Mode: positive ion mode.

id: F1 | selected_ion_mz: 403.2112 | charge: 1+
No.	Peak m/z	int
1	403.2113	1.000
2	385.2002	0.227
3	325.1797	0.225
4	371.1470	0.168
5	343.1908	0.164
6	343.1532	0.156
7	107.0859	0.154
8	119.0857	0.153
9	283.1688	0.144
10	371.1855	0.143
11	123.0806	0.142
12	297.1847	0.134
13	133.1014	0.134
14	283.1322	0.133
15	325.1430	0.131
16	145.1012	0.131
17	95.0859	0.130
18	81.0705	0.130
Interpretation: Composition C23H31O6+; not identified further. Estimated probability 0.99. Retention 9.4 min.
Peak formulas, by exact mass: m/z 81.0705 C6H9+ | m/z 95.0859 C7H11+ | m/z 107.0859 C8H11+ | m/z 119.0857 C9H11+ | m/z 123.0806 C8H11O+ | m/z 133.1014 C10H13+ | m/z 145.1012 C11H13+ | m/z 297.1847 C20H25O2+ | m/z 325.1797 C21H25O3+ | m/z 343.1908 C21H27O4+ | m/z 371.1855 C22H27O5+ | m/z 403.2113 C23H31O6+ (precursor)

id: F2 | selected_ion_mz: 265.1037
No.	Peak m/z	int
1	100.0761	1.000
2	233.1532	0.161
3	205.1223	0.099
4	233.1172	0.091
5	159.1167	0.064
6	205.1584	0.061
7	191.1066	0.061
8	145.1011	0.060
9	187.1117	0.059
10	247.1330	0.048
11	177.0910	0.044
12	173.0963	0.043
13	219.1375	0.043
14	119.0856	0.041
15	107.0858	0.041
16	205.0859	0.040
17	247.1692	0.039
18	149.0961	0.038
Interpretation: By mass alone: 100.0761 C5H10NO+. Retention 9.5 min.

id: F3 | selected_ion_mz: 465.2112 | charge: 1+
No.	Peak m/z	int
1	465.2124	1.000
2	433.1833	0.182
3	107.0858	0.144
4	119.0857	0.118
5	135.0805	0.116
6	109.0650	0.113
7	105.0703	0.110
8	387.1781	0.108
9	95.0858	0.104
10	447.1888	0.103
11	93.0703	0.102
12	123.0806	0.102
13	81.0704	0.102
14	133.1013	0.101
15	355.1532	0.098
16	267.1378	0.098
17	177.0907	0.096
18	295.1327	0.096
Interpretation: Composition C24H33O9+; not identified further. Estimated probability 1.00. Retention 9.5 min.
Peak formulas, by exact mass: m/z 81.0704 C6H9+ | m/z 93.0703 C7H9+ | m/z 95.0858 C7H11+ | m/z 105.0703 C8H9+ | m/z 107.0858 C8H11+ | m/z 109.0650 C7H9O+ | m/z 119.0857 C9H11+ | m/z 123.0806 C8H11O+ | m/z 133.1013 C10H13+ | m/z 135.0805 C9H11O+ | m/z 177.0907 C11H13O2+ | m/z 267.1378 C18H19O2+ | m/z 465.2124 C24H33O9+ (precursor)

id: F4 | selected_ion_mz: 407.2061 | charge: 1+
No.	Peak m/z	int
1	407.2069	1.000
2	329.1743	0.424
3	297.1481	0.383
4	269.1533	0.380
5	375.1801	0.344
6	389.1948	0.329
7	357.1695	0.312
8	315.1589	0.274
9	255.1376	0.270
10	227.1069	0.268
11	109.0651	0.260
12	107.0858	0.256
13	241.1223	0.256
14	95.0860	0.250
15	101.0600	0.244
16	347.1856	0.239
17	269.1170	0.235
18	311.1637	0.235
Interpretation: C22H31O7+; most likely C22H30O7 as [M+H]+. No structure assigned. Estimated probability 0.94. Retention 9.5 min.
Peak formulas, by exact mass: m/z 95.0860 C7H11+ | m/z 101.0600 C5H9O2+ | m/z 107.0858 C8H11+ | m/z 109.0651 C7H9O+ | m/z 227.1069 C15H15O2+ | m/z 241.1223 C16H17O2+ | m/z 255.1376 C17H19O2+ | m/z 269.1533 C18H21O2+ | m/z 315.1589 C19H23O4+ | m/z 347.1856 C20H27O5+ | m/z 357.1695 C21H25O5+ | m/z 375.1801 C21H27O6+ | m/z 407.2069 C22H31O7+ (precursor)

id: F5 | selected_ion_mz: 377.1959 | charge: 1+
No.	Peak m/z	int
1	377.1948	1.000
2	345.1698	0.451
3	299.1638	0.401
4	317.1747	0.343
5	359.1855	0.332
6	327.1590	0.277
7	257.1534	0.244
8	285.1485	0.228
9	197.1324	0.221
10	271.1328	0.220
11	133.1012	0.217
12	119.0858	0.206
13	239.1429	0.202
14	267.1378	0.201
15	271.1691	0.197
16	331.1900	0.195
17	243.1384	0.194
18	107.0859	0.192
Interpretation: C21H29O6+; most likely C21H28O6 as [M+H]+. No structure assigned. Estimated probability 0.87. Retention 9.5 min.
Peak formulas, by exact mass: m/z 107.0859 C8H11+ | m/z 119.0858 C9H11+ | m/z 133.1012 C10H13+ | m/z 197.1324 C15H17+ | m/z 239.1429 C17H19O+ | m/z 243.1384 C16H19O2+ | m/z 257.1534 C17H21O2+ | m/z 267.1378 C18H19O2+ | m/z 271.1328 C17H19O3+ | m/z 271.1691 C18H23O2+ | m/z 285.1485 C18H21O3+ | m/z 317.1747 C19H25O4+ | m/z 327.1590 C20H23O4+ | m/z 345.1698 C20H25O5+ | m/z 359.1855 C21H27O5+ | m/z 377.1948 C21H29O6+ (precursor)

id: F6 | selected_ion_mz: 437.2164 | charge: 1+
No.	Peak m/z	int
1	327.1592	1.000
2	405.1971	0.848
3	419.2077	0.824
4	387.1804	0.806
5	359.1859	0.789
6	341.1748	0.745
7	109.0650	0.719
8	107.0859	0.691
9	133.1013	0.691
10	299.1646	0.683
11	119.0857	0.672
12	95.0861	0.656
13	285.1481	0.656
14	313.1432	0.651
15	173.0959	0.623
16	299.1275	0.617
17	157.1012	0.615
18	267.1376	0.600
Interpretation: C23H33O8+; most likely C23H32O8 as [M+H]+. No structure assigned. Estimated probability 0.84. Retention 9.5 min.
Peak formulas, by exact mass: m/z 95.0861 C7H11+ | m/z 107.0859 C8H11+ | m/z 109.0650 C7H9O+ | m/z 119.0857 C9H11+ | m/z 133.1013 C10H13+ | m/z 157.1012 C12H13+ | m/z 173.0959 C12H13O+ | m/z 299.1646 C19H23O3+ | m/z 327.1592 C20H23O4+ | m/z 341.1748 C21H25O4+ | m/z 359.1859 C21H27O5+ | m/z 387.1804 C22H27O6+ | m/z 419.2077 C23H31O7+

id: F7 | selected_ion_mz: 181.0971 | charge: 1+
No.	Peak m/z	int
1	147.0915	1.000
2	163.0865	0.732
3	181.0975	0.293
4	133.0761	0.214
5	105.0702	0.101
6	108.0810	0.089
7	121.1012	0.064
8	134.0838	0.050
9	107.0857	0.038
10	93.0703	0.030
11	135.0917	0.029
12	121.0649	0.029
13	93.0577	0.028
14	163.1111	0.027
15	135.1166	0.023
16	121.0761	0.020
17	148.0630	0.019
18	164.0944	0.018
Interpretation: Composition C9H13N2O2+; not identified further. Estimated probability 0.99. Retention 9.5 min.
Peak formulas, by exact mass: m/z 105.0702 C8H9+ | m/z 108.0810 C7H10N+ | m/z 133.0761 C8H9N2+ | m/z 163.0865 C9H11N2O+ | m/z 181.0975 C9H13N2O2+ (precursor)

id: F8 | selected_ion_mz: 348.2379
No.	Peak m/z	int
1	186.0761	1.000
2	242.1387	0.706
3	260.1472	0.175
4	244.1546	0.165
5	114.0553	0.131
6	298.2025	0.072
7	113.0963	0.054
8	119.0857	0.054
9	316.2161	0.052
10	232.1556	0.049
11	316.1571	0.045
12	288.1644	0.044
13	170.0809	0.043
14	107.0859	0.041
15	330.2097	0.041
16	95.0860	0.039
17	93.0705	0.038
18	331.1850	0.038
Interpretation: Tentative composition C17H34NO6+. Estimated probability 0.84. Retention 9.5 min.
Peak formulas, by exact mass: m/z 107.0859 C8H11+ | m/z 113.0963 C7H13O+ | m/z 114.0553 C5H8NO2+ | m/z 119.0857 C9H11+ | m/z 170.0809 C8H12NO3+ | m/z 186.0761 C8H12NO4+ | m/z 232.1556 C11H22NO4+ | m/z 244.1546 C12H22NO4+ | m/z 298.2025 C16H28NO4+

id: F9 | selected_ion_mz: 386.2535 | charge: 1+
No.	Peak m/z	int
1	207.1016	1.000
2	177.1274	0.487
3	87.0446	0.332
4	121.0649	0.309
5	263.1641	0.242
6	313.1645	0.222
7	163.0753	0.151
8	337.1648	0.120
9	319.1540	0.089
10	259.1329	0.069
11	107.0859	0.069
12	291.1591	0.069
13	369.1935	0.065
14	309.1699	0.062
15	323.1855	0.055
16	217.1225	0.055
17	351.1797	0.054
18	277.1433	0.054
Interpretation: [M+NH4]+ of C20H32O6, probably Cc1cc(CCC(=O)OCCOCCOCCO)cc(C(C)(C)C)c1O. Estimated probability 0.76. Retention 9.5 min.
Structure candidates for C20H32O6 [M+NH4]+, most likely first: Cc1cc(CCC(=O)OCCOCCOCCO)cc(C(C)(C)C)c1O 76% | something else 24%
Peak formulas, by exact mass: m/z 87.0446 C4H7O2+ | m/z 107.0859 C8H11+ | m/z 121.0649 C8H9O+ | m/z 163.0753 C10H11O2+ | m/z 177.1274 C12H17O+ (*Cc1cc(C)c(O)c(C(C)(C)C)c1) | m/z 207.1016 C12H15O3+ | m/z 291.1591 C17H23O4+ | m/z 309.1699 C17H25O5+ | m/z 313.1645 C16H25O6+ (*c1cc(CCC(=O)OCCOCCOCCO)cc(C)c1O) | m/z 323.1855 C18H27O5+ (*OCCOCCOC(=O)CCc1cc(C)c(O)c(C(C)(C)C)c1)

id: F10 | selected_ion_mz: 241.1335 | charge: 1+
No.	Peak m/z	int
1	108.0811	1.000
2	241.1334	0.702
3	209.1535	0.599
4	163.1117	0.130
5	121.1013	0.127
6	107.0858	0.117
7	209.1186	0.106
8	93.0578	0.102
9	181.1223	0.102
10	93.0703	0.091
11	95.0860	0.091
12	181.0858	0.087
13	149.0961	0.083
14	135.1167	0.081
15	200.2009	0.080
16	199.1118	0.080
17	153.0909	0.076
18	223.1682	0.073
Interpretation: C15H17N2O+; most likely C15H16N2O as [M+H]+. No structure assigned. Estimated probability 0.81. Retention 9.5 min.
Structure candidates for C15H16N2O [M+H]+, most likely first: 1,3-Di-p-tolylurea, Cc1ccc(NC(=O)Nc2ccc(C)cc2)cc1 14% | 1,3-bis(3-methylphenyl)urea, Cc1cccc(NC(=O)Nc2cccc(C)c2)c1 7% | something else 79%
Peak formulas, by exact mass: m/z 93.0578 C6H7N+• | m/z 93.0703 C7H9+ | m/z 95.0860 C7H11+ | m/z 107.0858 C8H11+ | m/z 108.0811 C7H10N+ | m/z 121.1013 C9H13+ | m/z 149.0961 C10H13O+ | m/z 163.1117 C11H15O+ | m/z 199.1118 C14H15O+ | m/z 241.1334 C15H17N2O+ (precursor)

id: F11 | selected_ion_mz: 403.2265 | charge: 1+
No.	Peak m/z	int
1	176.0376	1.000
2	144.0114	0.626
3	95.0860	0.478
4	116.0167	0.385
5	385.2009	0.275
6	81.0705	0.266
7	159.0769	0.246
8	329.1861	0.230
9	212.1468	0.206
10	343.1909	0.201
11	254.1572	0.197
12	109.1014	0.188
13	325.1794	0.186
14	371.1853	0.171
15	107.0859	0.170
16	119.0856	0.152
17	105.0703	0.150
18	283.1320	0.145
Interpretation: Tentative composition C19H35N2O5S+. Estimated probability 0.56. Retention 9.5 min.
Peak formulas, by exact mass: m/z 81.0705 C6H9+ | m/z 95.0860 C7H11+ | m/z 105.0703 C8H9+ | m/z 107.0859 C8H11+ | m/z 109.1014 C8H13+ | m/z 116.0167 C4H6NOS+ | m/z 119.0856 C9H11+ | m/z 144.0114 C5H6NO2S+ | m/z 159.0769 C6H11N2O3+ | m/z 176.0376 C6H10NO3S+ | m/z 212.1468 C12H22NS+ | m/z 254.1572 C14H24NOS+ | m/z 283.1320 C10H23N2O5S+ | m/z 325.1794 C13H29N2O5S+

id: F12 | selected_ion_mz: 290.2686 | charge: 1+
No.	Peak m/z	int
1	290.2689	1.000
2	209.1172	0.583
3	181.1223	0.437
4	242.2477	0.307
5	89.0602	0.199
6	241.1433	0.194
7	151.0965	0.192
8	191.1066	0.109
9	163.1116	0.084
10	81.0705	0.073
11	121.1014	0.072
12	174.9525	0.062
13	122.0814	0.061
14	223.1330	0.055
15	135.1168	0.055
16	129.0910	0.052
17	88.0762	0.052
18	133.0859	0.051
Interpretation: By mass alone: 133.0859 C6H13O3+, 122.0814 C4H12NO3+, 89.0602 C4H9O2+, 88.0762 C4H10NO+, 81.0705 C6H9+. Commonly read as 89.0602 (polyethylene glycol unit), though other structures fit. Retention 9.6 min.

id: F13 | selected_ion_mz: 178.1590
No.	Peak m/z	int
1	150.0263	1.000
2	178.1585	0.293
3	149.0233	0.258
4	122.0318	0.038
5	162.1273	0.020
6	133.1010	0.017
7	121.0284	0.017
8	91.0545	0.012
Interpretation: Tentative composition C12H20N+. This spectrum alone may not be enough to confirm it. Some main peaks are unassigned, so the spectrum may be mixed. Retention 9.6 min.

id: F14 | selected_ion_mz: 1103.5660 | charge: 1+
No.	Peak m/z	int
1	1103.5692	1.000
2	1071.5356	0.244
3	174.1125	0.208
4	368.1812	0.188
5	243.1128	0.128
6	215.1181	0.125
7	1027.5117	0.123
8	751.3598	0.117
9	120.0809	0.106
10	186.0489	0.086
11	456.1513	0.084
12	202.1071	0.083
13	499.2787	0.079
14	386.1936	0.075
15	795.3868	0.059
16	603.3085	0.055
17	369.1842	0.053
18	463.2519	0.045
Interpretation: By mass alone: 174.1125 C8H16NO3+, 120.0809 C8H10N+. Commonly read as 120.0809 (phenylalanine immonium), though other structures fit. Retention 9.6 min.

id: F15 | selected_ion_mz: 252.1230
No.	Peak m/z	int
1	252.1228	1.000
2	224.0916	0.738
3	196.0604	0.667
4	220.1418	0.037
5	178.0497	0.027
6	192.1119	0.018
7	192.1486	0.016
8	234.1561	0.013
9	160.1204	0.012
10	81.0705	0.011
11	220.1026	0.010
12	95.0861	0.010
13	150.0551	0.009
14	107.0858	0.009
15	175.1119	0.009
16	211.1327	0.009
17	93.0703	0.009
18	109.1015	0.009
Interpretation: [M+H]+ of C13H17NO4, probably CCOC(=O)c1cc(C(=O)OCC)c(C)nc1C. Class: Pyridines and derivatives. Estimated probability 0.73. Retention 9.7 min.
Structure candidates for C13H17NO4 [M+H]+, most likely first: CCOC(=O)c1cc(C(=O)OCC)c(C)nc1C 73% | diethyl 2-ethylpyridine-3,5-dicarboxylate, CCOC(=O)c1cnc(CC)c(C(=O)OCC)c1 8% | something else 19%
Peak formulas, by exact mass: m/z 196.0604 C9H10NO4+ | m/z 224.0916 C11H14NO4+ | m/z 252.1228 C13H18NO4+ (precursor)

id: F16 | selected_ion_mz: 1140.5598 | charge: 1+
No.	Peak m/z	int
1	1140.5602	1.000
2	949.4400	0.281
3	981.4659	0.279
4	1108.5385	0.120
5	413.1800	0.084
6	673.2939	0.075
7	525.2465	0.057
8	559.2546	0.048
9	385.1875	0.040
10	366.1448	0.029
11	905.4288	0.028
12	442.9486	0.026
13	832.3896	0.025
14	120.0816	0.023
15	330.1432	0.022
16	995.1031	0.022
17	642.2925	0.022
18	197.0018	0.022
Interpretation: Mass differences fit CH4O to 1108.5385. Retention 9.7 min.

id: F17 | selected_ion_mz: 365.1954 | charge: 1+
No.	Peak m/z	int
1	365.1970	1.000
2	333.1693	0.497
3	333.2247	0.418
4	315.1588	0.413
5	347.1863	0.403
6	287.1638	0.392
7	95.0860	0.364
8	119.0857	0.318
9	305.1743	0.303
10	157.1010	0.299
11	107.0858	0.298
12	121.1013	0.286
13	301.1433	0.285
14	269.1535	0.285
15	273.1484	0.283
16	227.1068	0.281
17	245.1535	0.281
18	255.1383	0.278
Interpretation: Composition C20H29O6+; not identified further. Estimated probability 0.99. Retention 9.7 min.
Peak formulas, by exact mass: m/z 95.0860 C7H11+ | m/z 107.0858 C8H11+ | m/z 119.0857 C9H11+ | m/z 121.1013 C9H13+ | m/z 157.1010 C12H13+ | m/z 245.1535 C16H21O2+ | m/z 255.1383 C17H19O2+ | m/z 269.1535 C18H21O2+ | m/z 273.1484 C17H21O3+ | m/z 301.1433 C18H21O4+ | m/z 315.1588 C19H23O4+ | m/z 347.1863 C20H27O5+ | m/z 365.1970 C20H29O6+ (precursor)

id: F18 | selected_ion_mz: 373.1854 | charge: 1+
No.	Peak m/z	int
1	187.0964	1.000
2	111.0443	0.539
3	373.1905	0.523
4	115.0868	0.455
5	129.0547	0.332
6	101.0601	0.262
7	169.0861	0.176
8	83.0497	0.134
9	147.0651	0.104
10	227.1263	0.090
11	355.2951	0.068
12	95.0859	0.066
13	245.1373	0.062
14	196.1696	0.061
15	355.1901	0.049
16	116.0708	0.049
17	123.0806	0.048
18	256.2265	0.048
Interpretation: The ion at 187.0964 would be the monomer if this is a proton-bound dimer. By mass alone: 129.0547 C6H9O3+, 115.0868 C5H11N2O+, 111.0443 C6H7O2+, 101.0601 C5H9O2+, 95.0859 C7H11+, 83.0497 C5H7O+. Retention 9.7 min.

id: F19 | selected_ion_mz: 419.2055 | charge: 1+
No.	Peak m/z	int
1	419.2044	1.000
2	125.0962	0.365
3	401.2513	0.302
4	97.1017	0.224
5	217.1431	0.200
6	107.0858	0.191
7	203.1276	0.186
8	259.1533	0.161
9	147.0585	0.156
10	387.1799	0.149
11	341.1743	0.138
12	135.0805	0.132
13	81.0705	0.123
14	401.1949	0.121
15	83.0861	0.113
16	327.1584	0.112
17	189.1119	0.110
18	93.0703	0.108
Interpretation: Mass differences fit H2O to 401.1949, CH4O to 387.1799. By mass alone: 135.0805 C9H11O+, 125.0962 C8H13O+, 107.0858 C8H11+, 97.1017 C7H13+, 93.0703 C7H9+, 83.0861 C6H11+, 81.0705 C6H9+. Retention 9.7 min.

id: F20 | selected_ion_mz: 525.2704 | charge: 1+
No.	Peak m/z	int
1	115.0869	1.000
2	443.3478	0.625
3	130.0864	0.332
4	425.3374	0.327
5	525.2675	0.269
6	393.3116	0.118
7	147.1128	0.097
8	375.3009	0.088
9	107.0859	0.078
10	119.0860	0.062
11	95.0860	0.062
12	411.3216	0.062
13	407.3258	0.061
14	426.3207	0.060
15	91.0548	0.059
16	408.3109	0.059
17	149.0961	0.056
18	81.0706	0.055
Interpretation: By mass alone: 149.0961 C10H13O+, 147.1128 C6H15N2O2+, 130.0864 C6H12NO2+, 119.0860 C9H11+, 115.0869 C5H11N2O+, 107.0859 C8H11+, 95.0860 C7H11+, 91.0548 C7H7+. Retention 9.7 min.

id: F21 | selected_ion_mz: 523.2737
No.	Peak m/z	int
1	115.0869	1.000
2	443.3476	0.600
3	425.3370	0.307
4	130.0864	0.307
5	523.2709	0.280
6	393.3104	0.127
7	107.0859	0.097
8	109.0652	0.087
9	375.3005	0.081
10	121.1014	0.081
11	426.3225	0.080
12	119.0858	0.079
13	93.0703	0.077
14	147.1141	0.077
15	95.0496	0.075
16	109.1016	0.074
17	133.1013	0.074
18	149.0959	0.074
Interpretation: By mass alone: 133.1013 C10H13+, 130.0864 C6H12NO2+, 121.1014 C9H13+, 119.0858 C9H11+, 115.0869 C5H11N2O+, 109.1016 C8H13+, 109.0652 C7H9O+, 107.0859 C8H11+, 95.0496 C6H7O+, 93.0703 C7H9+. Retention 9.7 min.

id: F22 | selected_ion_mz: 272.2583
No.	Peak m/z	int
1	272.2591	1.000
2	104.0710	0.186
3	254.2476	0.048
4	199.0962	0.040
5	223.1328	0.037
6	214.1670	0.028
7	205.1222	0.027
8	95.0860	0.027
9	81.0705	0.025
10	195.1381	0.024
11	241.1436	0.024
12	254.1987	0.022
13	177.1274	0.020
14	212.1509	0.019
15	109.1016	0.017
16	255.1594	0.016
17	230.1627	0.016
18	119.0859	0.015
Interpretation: C16H34NO2+; most likely C16H33NO2 as [M+H]+. No structure assigned. Estimated probability 0.82. Retention 9.8 min.
Peak formulas, by exact mass: m/z 81.0705 C6H9+ | m/z 95.0860 C7H11+ | m/z 104.0710 C4H10NO2+ | m/z 109.1016 C8H13+ | m/z 119.0859 C9H11+ | m/z 254.2476 C16H32NO+ | m/z 272.2591 C16H34NO2+ (precursor)

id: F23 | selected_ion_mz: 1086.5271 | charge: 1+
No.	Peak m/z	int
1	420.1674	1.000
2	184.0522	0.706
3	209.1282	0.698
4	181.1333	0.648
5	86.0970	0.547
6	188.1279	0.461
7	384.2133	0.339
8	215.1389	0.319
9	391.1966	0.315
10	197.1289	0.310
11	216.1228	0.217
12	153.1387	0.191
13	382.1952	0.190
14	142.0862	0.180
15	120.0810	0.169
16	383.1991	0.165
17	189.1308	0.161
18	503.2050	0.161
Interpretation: By mass alone: 153.1387 C9H17N2+, 142.0862 C7H12NO2+, 120.0810 C8H10N+, 86.0970 C5H12N+. Commonly read as 120.0810 (phenylalanine immonium), 86.0970 (leucine or isoleucine immonium), though other structures fit. Retention 9.8 min.

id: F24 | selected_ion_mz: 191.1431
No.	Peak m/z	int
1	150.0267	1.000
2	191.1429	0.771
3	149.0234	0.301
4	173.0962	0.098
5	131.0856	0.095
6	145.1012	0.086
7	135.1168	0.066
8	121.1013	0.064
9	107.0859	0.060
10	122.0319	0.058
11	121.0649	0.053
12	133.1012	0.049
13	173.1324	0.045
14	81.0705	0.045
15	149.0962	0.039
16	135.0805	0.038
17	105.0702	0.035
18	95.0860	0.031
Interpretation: Composition C13H19O+; not identified further. Some main peaks are unassigned, so the spectrum may be mixed. Retention 9.9 min.

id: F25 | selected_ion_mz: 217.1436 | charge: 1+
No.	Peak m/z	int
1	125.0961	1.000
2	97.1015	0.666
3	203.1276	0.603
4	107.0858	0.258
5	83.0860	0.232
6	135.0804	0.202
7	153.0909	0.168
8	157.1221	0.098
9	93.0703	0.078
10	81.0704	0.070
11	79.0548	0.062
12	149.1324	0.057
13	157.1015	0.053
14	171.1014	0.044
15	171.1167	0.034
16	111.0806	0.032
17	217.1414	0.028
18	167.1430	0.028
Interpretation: [M+H]+ of C11H20O4, probably Dimethyl azelate, COC(=O)CCCCCCCC(=O)OC. Class: Fatty Acyls. Estimated probability 0.71. Retention 9.9 min.
Structure candidates for C11H20O4 [M+H]+, most likely first: Dimethyl azelate, COC(=O)CCCCCCCC(=O)OC 71% | 10-Methoxy-10-oxodecanoic acid, COC(=O)CCCCCCCCC(=O)O 4% | something else 25%
Peak formulas, by exact mass: m/z 79.0548 C6H7+ | m/z 81.0704 C6H9+ | m/z 83.0860 C6H11+ | m/z 93.0703 C7H9+ | m/z 97.1015 C7H13+ | m/z 107.0858 C8H11+ | m/z 125.0961 C8H13O+ | m/z 135.0804 C9H11O+ | m/z 153.0909 C9H13O2+ | m/z 157.1221 C9H17O2+ (*CCCCCCCC(=O)OC) | m/z 171.1014 C9H15O3+ | m/z 203.1276 C10H19O4+ | m/z 217.1414 C11H21O4+ (precursor)

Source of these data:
Species named by the depositors: Microbiota
MS platform: Q Exactive
Material: coral reef dissolved organic matter
Method: Q Exactive
Title: 190325 TX CU18 MCSMAC MeOH H20 FA
Repository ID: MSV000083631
